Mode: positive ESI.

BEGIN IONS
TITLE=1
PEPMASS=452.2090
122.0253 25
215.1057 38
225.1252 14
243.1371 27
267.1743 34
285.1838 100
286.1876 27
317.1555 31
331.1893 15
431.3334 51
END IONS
Ion C23H34NO6S+, likely [M+H]+ of C23H33NO6S; structure open. (p = 0.89). Eluted at 258 s.
Peaks:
317.1555 C19H25O2S+
267.1743 C16H27OS+
225.1252 C16H17O+
215.1057 C14H15O2+
122.0253 C3H8NO2S+

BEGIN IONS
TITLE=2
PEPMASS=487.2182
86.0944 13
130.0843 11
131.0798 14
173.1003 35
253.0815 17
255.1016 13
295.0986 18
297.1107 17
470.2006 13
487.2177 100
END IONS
Fragments with one fitting formula: 173.1003 C6H13N4O2+, 86.0944 C5H12N+. Possible markers: 86.0944 (leucine or isoleucine immonium). Candidate ion formulas, none certain: C24H31N4O7+ (82% of fragment height). Eluted at 191 s.

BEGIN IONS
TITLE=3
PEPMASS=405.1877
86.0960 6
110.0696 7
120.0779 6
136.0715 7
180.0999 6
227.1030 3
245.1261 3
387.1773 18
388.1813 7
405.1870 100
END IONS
Losses from the precursor: H2O to 387.1773. Fragments with one fitting formula: 86.0960 C5H12N+. Possible markers: 86.0960 (leucine or isoleucine immonium). Eluted at 181 s.

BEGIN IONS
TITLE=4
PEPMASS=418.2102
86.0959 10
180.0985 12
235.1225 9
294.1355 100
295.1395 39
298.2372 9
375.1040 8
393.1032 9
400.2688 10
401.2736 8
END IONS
Fragments with one fitting formula: 86.0959 C5H12N+. Candidate ion formulas, none certain: C25H28N3O3+ (70% of fragment height). Eluted at 236 s.

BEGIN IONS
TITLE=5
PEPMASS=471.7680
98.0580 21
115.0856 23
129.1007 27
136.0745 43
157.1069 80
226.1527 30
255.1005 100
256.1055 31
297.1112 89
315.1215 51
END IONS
Fragments with one fitting formula: 115.0856 C5H11N2O+. Eluted at 195 s.

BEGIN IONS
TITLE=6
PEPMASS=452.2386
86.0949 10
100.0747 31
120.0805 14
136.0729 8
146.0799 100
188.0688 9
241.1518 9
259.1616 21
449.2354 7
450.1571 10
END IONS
Fragments with one fitting formula: 146.0799 C6H12NO3+, 120.0805 C8H10N+, 86.0949 C5H12N+. Eluted at 196 s.

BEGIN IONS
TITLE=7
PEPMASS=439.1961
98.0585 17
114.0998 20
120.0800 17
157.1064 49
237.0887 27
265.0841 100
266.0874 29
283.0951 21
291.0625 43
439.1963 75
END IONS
Tentative composition C23H27N4O5+. (p = 0.70). Eluted at 209 s.
Structure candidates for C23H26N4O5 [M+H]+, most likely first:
NC(N)=NCCCCNC(=O)C1c2cc(C=CC(=O)O)ccc2OC1c1ccc(O)cc1, p=0.15
NC(N)=NCCCCNC(=O)C=Cc1ccc2c(c1)C(C(=O)O)C(c1ccc(O)cc1)O2, p=0.08
NC(N)=NCCCCNC(=CC=O)c1ccc2c(c1)C(C(=O)O)C(c1ccc(O)cc1)O2, p=0.06
none of these, p=0.71
Peaks:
439.1963 precursor
291.0625 C18H11O4+
283.0951 C17H15O4+
265.0841 C17H13O3+
237.0887 C16H13O2+
157.1064 C6H13N4O+
120.0800 C8H10N+
98.0585 C5H8NO+

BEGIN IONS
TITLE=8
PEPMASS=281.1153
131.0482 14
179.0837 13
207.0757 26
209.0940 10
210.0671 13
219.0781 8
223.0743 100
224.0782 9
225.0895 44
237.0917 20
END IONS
Tentative composition C18H17O3+. (p = 0.56). Eluted at 211 s.
Peaks:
225.0895 C15H13O2+
223.0743 C15H11O2+
219.0781 C16H11O+
209.0940 C15H13O+
179.0837 C14H11+
131.0482 C9H7O+

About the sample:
Organism or sample type: Homo sapiens
Acquired on: maXis
Preparation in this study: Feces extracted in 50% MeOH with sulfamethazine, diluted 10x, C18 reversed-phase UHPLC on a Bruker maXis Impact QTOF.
This injection: treatment: no buffer; extract: 50% methanol; material: feces; method: C18 RP-UHPLC, Bruker maXis Impact; clinical group: HIV infection with opioid and methamphetamine addiction
Project: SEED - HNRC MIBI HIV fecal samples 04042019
Keywords: CMI, SEED, HIV, fecal, Human
Accession: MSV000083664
